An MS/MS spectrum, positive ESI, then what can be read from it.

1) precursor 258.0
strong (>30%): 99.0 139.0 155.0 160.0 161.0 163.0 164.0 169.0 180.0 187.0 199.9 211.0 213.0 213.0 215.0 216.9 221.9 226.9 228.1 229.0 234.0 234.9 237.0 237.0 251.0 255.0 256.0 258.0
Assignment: Likely inorganic or metal-containing ion. (p = 0.65). It comes off at 277 s.

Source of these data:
Source: Mus musculus
MS platform: maXis
This injection: material: serum
Dataset: Autism MIA mouse model 20140808
Tags: proteomics
